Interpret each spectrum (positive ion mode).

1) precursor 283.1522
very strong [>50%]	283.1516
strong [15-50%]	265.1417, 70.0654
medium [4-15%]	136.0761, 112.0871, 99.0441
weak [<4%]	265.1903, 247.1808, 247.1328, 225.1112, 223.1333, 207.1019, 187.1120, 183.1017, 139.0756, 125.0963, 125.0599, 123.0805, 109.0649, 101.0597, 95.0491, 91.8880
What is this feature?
Neutral losses: H2O to 265.1417. By mass alone: 136.0761 C8H10NO+, 125.0963 C8H13O+, 123.0805 C8H11O+, 112.0871 C5H10N3+, 109.0649 C7H9O+, 101.0597 C5H9O2+, 99.0441 C5H7O2+, 95.0491 C6H7O+, 70.0654 C4H8N+. It comes off at 154 s.

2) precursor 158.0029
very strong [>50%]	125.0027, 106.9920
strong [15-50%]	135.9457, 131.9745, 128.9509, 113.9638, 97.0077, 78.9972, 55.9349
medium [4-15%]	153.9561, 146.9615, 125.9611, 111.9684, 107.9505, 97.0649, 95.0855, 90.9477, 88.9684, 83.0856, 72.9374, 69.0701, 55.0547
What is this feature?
Likely iron adduct ion: FeC5H10O2+. This scan alone may not settle the call. It comes off at 157 s.

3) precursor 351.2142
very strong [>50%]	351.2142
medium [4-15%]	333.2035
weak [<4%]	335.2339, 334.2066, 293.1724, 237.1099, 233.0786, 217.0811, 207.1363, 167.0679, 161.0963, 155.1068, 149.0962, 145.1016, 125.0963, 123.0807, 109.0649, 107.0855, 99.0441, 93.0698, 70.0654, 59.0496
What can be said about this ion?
Neutral losses: H2O to 333.2035. By mass alone: 155.1068 C9H15O2+, 149.0962 C10H13O+, 145.1016 C11H13+, 125.0963 C8H13O+, 123.0807 C8H11O+, 109.0649 C7H9O+, 107.0855 C8H11+, 99.0441 C5H7O2+, 93.0698 C7H9+, 70.0654 C4H8N+, 59.0496 C3H7O+. It comes off at 190 s.

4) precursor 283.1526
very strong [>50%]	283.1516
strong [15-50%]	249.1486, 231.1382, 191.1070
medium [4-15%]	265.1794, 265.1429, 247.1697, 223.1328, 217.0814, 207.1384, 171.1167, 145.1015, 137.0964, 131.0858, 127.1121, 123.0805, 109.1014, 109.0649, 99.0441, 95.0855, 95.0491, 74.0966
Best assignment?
Neutral losses: H2O to 265.1429. By mass alone: 171.1167 C13H15+, 145.1015 C11H13+, 137.0964 C9H13O+, 131.0858 C10H11+, 127.1121 C8H15O+, 123.0805 C8H11O+, 109.1014 C8H13+, 109.0649 C7H9O+, 99.0441 C5H7O2+, 95.0855 C7H11+, 95.0491 C6H7O+, 74.0966 C4H12N+. It comes off at 194 s.

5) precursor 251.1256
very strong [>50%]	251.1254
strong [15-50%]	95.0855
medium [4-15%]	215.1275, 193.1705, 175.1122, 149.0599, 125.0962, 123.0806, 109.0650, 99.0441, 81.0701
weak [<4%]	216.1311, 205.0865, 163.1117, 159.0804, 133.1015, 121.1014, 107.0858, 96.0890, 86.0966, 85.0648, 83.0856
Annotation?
By mass alone: 125.0962 C8H13O+, 123.0806 C8H11O+, 121.1014 C9H13+, 109.0650 C7H9O+, 107.0858 C8H11+, 99.0441 C5H7O2+, 95.0855 C7H11+, 86.0966 C5H12N+, 85.0648 C5H9O+, 83.0856 C6H11+, 81.0701 C6H9+. It comes off at 150 s.

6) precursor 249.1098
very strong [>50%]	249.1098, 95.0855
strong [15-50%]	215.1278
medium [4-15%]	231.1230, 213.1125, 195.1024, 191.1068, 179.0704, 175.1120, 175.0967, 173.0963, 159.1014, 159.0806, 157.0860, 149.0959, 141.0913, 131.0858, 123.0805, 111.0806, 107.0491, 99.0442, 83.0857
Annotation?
By mass alone: 157.0860 C8H13O3+, 141.0913 C8H13O2+, 123.0805 C8H11O+, 111.0806 C7H11O+, 107.0491 C7H7O+, 99.0442 C5H7O2+, 95.0855 C7H11+, 83.0857 C6H11+. It comes off at 152 s.

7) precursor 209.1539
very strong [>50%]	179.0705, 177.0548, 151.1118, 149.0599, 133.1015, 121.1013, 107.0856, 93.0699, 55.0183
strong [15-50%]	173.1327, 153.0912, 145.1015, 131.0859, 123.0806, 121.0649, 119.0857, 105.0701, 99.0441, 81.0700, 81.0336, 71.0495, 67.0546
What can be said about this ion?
The ion is C13H21O2+. It comes off at 185 s.
Peak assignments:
  55.0183: C3H3O+ (C10H18O lost)
  67.0546: C5H7+ (C8H14O2 lost)
  71.0495: C4H7O+ (C9H14O lost)
  81.0336: C5H5O+ (C8H16O lost)
  81.0700: C6H9+ (C7H12O2 lost)
  93.0699: C7H9+ (C6H12O2 lost)
  99.0441: C5H7O2+ (C8H14 lost)
  105.0701: C8H9+ (C5H12O2 lost)
  107.0856: C8H11+ (C5H10O2 lost)
  119.0857: C9H11+ (C4H10O2 lost)
  121.0649: C8H9O+ (C5H12O lost)
  121.1013: C9H13+ (C4H8O2 lost)
  123.0806: C8H11O+ (C5H10O lost)
  131.0859: C10H11+ (C3H10O2 lost)
  133.1015: C10H13+ (C3H8O2 lost)
  145.1015: C11H13+ (C2H8O2 lost)
  151.1118: C10H15O+ (C3H6O lost)
  153.0912: C9H13O2+ (C4H8 lost)
  173.1327: C13H17+ (2 H2O lost)

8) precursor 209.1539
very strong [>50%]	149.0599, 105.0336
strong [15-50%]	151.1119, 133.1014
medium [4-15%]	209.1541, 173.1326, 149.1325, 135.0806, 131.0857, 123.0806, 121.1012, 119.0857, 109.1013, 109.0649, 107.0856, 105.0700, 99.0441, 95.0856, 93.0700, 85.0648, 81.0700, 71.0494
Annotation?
Likely formula C13H20O2 ([M+H]+, ion C13H21O2+). It comes off at 210 s.
Peak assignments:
  71.0494: C4H7O+ (C9H14O lost)
  81.0700: C6H9+ (C7H12O2 lost)
  85.0648: C5H9O+ (C8H12O lost)
  93.0700: C7H9+ (C6H12O2 lost)
  95.0856: C7H11+ (C6H10O2 lost)
  99.0441: C5H7O2+ (C8H14 lost)
  105.0336: C7H5O+ (C6H16O lost)
  105.0700: C8H9+ (C5H12O2 lost)
  107.0856: C8H11+ (C5H10O2 lost)
  109.0649: C7H9O+ (C6H12O lost)
  109.1013: C8H13+ (C5H8O2 lost)
  119.0857: C9H11+ (C4H10O2 lost)
  121.1012: C9H13+ (C4H8O2 lost)
  123.0806: C8H11O+ (C5H10O lost)
  131.0857: C10H11+ (C3H10O2 lost)
  133.1014: C10H13+ (C3H8O2 lost)
  135.0806: C9H11O+ (C4H10O lost)
  149.1325: C11H17+ (C2H4O2 lost)
  151.1119: C10H15O+ (C3H6O lost)
  173.1326: C13H17+ (2 H2O lost)
  209.1541: precursor
Candidates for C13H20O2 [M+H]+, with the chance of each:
  CC(=O)C=CC12OC1(C)CCCC2(C)C 0.13
  CC1=CC(=O)CC(C)(C)C1C=CC(C)O 0.06
  not listed 0.81

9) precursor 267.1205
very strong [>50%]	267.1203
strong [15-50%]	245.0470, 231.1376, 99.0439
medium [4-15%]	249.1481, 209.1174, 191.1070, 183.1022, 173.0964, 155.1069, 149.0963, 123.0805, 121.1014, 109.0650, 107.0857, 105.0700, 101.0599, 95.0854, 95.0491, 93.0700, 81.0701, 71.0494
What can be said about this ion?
By mass alone: 155.1069 C9H15O2+, 123.0805 C8H11O+, 121.1014 C9H13+, 109.0650 C7H9O+, 107.0857 C8H11+, 105.0700 C8H9+, 101.0599 C5H9O2+, 99.0439 C5H7O2+, 95.0854 C7H11+, 95.0491 C6H7O+, 93.0700 C7H9+, 81.0701 C6H9+, 71.0494 C4H7O+. It comes off at 198 s.

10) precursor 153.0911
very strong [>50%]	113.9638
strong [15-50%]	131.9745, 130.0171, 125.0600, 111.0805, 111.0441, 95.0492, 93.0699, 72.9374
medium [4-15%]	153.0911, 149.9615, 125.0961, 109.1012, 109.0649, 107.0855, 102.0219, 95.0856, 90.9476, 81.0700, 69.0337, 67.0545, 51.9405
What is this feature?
Likely formula C9H12O2 ([M+H]+, ion C9H13O2+). Much of the strong signal is not assigned to this ion. It comes off at 155 s.

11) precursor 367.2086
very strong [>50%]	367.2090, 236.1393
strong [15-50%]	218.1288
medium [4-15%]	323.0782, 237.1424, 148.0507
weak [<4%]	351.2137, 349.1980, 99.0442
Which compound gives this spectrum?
[M+Na]+ of C18H32O6; a weak lead is delta14-9-PhytoF, CCC(O)C=CC(O)C1CC(O)C(CCCCCCCC(=O)O)O1 or something close to it. This scan alone may not settle the call. It comes off at 176 s.
Peak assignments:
  99.0442: C5H7O2+
  349.1980: C18H30NaO5+ (H2O lost)
  367.2090: precursor
Candidates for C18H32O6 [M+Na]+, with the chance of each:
  delta14-9-PhytoF, CCC(O)C=CC(O)C1CC(O)C(CCCCCCCC(=O)O)O1 0.12
  delta10-13-PhytoF, CCC1OC(C(O)C=CC(O)CCCCCCCC(=O)O)CC1O 0.05
  delta14-10-PhytoF, CCC(O)C=CC1OC(C(O)CCCCCCCC(=O)O)CC1O 0.05
  FA 18:2+4O, CCC(O)C1CC(O)C(C=CC(O)CCCCCCCC(=O)O)O1 0.05
  CCC(O)C1CC(O)C(CC=CCC(O)CCCCCC(=O)O)O1 0.04
  not listed 0.69

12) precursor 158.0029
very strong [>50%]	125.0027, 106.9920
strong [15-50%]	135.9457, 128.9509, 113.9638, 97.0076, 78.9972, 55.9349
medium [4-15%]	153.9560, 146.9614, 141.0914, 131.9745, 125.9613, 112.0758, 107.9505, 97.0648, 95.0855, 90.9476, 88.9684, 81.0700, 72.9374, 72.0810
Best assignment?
Not annotated. It comes off at 186 s.

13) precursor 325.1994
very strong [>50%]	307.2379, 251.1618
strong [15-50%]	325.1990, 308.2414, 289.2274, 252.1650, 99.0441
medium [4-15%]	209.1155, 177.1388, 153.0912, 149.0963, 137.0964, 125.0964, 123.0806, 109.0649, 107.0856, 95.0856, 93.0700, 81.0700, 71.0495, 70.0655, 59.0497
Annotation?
By mass alone: 149.0963 C10H13O+, 137.0964 C9H13O+, 125.0964 C8H13O+, 123.0806 C8H11O+, 109.0649 C7H9O+, 107.0856 C8H11+, 99.0441 C5H7O2+, 95.0856 C7H11+, 93.0700 C7H9+, 81.0700 C6H9+, 71.0495 C4H7O+, 70.0655 C4H8N+, 59.0497 C3H7O+. It comes off at 201 s.

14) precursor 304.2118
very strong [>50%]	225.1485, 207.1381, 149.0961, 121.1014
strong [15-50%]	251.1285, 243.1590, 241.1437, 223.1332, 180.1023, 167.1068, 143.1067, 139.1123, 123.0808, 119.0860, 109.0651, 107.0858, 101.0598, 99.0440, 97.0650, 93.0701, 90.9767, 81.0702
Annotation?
Likely formula C15H26O5 ([M+NH4]+, ion C15H30NO5+). It comes off at 153 s.
Peak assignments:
  81.0702: C6H9+
  93.0701: C7H9+
  97.0650: C6H9O+
  99.0440: C5H7O2+
  101.0598: C5H9O2+
  107.0858: C8H11+ (C7H19NO5 lost)
  109.0651: C7H9O+ (C8H21NO4 lost)
  119.0860: C9H11+ (C6H19NO5 lost)
  121.1014: C9H13+ (C6H17NO5 lost)
  123.0808: C8H11O+ (C7H19NO4 lost)
  139.1123: C9H15O+ (C6H15NO4 lost)
  143.1067: C8H15O2+ (C7H15NO3 lost)
  149.0961: C10H13O+ (C5H17NO4 lost)
  167.1068: C10H15O2+ (C5H15NO3 lost)
  207.1381: C13H19O2+ (C2H11NO3 lost)
  223.1332: C13H19O3+ (C2H11NO2 lost)
  225.1485: C13H21O3+ (C2H9NO2 lost)
  241.1437: C13H21O4+ (C2H9NO lost)
  243.1590: C13H23O4+ (C2H7NO lost)

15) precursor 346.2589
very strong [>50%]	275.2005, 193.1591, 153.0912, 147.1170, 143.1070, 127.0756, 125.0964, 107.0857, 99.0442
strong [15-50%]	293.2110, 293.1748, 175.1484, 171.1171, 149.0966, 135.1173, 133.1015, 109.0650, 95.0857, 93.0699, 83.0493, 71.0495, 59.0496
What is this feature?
Likely formula C18H32O5 ([M+NH4]+, ion C18H36NO5+). It comes off at 191 s.
Peak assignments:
  59.0496: C3H7O+
  71.0495: C4H7O+
  83.0493: C5H7O+
  93.0699: C7H9+
  95.0857: C7H11+
  99.0442: C5H7O2+
  107.0857: C8H11+
  109.0650: C7H9O+
  125.0964: C8H13O+
  127.0756: C7H11O2+
  133.1015: C10H13+
  135.1173: C10H15+
  143.1070: C8H15O2+
  147.1170: C11H15+ (C7H21NO5 lost)
  149.0966: C10H13O+ (C8H23NO4 lost)
  153.0912: C9H13O2+ (C9H23NO3 lost)
  171.1171: C13H15+ (C5H21NO5 lost)
  175.1484: C13H19+ (C5H17NO5 lost)
  275.2005: C18H27O2+ (H9NO3 lost)
  293.2110: C18H29O3+ (2 H2O + NH3 lost)

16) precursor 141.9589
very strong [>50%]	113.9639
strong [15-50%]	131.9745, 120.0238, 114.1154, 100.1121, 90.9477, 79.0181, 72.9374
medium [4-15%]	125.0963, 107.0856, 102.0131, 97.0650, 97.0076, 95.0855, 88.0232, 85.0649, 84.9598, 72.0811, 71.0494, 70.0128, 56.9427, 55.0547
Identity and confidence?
Likely inorganic or metal-containing ion. It comes off at 189 s.

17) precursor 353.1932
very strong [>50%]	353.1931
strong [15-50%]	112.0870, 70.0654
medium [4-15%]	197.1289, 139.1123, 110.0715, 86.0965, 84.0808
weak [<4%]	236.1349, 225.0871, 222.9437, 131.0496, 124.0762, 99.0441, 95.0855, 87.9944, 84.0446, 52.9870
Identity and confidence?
Tentative formulas, best first: C15H25N6O4+, score 0.31. By mass alone: 139.1123 C9H15O+, 124.0762 C7H10NO+, 112.0870 C5H10N3+, 110.0715 C5H8N3+, 99.0441 C5H7O2+, 95.0855 C7H11+, 86.0965 C5H12N+, 84.0808 C5H10N+, 84.0446 C4H6NO+, 70.0654 C4H8N+. It comes off at 152 s.

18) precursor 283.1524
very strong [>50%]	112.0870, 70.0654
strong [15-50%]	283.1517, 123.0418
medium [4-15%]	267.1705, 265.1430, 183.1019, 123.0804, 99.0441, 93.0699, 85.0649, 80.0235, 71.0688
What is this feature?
By mass alone: 112.0870 C5H10N3+, 99.0441 C5H7O2+, 70.0654 C4H8N+. It comes off at 169 s.

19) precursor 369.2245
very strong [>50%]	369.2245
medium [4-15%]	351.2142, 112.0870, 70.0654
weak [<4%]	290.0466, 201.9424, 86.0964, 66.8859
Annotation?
Ion formula probably C16H29N6O4+. It comes off at 153 s.
Peak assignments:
  70.0654: C4H8N+
  86.0964: C5H12N+
  112.0870: C5H10N3+
  351.2142: C16H27N6O3+ (H2O lost)
  369.2245: precursor
Candidates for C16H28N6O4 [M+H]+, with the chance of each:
  H-arg-pro-pro-oh sulfate salt, NC(N)=NCCCC(N)C(=O)N1CCCC1C(=O)N1CCCC1C(=O)O 0.46
  not listed 0.54

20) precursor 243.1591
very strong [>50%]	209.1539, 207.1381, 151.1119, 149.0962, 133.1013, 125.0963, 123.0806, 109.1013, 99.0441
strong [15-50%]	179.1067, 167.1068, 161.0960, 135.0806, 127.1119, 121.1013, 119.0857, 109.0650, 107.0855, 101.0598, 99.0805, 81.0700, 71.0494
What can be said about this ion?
Likely formula C13H22O4 ([M+H]+, ion C13H23O4+). It comes off at 161 s.
Peak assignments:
  71.0494: C4H7O+ (C9H16O3 lost)
  81.0700: C6H9+ (C7H14O4 lost)
  99.0441: C5H7O2+ (C8H16O2 lost)
  99.0805: C6H11O+ (C7H12O3 lost)
  101.0598: C5H9O2+ (C8H14O2 lost)
  107.0855: C8H11+ (C5H12O4 lost)
  109.0650: C7H9O+ (C6H14O3 lost)
  109.1013: C8H13+ (C5H10O4 lost)
  119.0857: C9H11+ (C4H12O4 lost)
  121.1013: C9H13+ (C4H10O4 lost)
  123.0806: C8H11O+ (C5H12O3 lost)
  125.0963: C8H13O+ (C5H10O3 lost)
  127.1119: C8H15O+ (C5H8O3 lost)
  133.1013: C10H13+ (C3H10O4 lost)
  149.0962: C10H13O+ (C3H10O3 lost)
  151.1119: C10H15O+ (C3H8O3 lost)
  161.0960: C11H13O+ (C2H10O3 lost)
  167.1068: C10H15O2+ (C3H8O2 lost)
  179.1067: C11H15O2+ (C2H8O2 lost)
  207.1381: C13H19O2+ (2 H2O lost)

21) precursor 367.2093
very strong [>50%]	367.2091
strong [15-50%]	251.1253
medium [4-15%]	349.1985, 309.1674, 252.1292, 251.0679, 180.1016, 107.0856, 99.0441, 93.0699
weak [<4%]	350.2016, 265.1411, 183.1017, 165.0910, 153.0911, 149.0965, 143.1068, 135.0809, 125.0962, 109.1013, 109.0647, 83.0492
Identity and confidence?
Tentatively the lipid FA 18:2;O4 (C18H32O6, [M+Na]+). It comes off at 198 s.
Peak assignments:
  83.0492: C5H7O+
  93.0699: C7H9+
  99.0441: C5H7O2+
  107.0856: C8H11+
  109.0647: C7H9O+
  109.1013: C8H13+
  125.0962: C8H13O+
  135.0809: C9H11O+
  143.1068: C8H15O2+
  149.0965: C10H13O+
  153.0911: C9H13O2+
  165.0910: C10H13O2+
  183.1017: C10H15O3+ (C8H17NaO3 lost)
  251.1253: C12H20NaO4+ (C6H12O2 lost)
  265.1411: C13H22NaO4+ (C5H10O2 lost)
  309.1674: C15H26NaO5+ (C3H6O lost)
  349.1985: C18H30NaO5+ (H2O lost)
  367.2091: precursor

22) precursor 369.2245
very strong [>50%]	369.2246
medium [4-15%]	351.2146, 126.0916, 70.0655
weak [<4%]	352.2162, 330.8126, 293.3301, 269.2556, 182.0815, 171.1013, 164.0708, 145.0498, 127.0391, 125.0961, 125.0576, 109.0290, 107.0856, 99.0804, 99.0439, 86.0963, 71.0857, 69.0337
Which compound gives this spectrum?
Neutral losses: H2O to 351.2146. By mass alone: 145.0498 C6H9O4+, 127.0391 C6H7O3+, 126.0916 C7H12NO+, 125.0961 C8H13O+, 109.0290 C6H5O2+, 107.0856 C8H11+, 99.0804 C6H11O+, 99.0439 C5H7O2+, 86.0963 C5H12N+, 71.0857 C5H11+, 70.0655 C4H8N+, 69.0337 C4H5O+. It comes off at 163 s.

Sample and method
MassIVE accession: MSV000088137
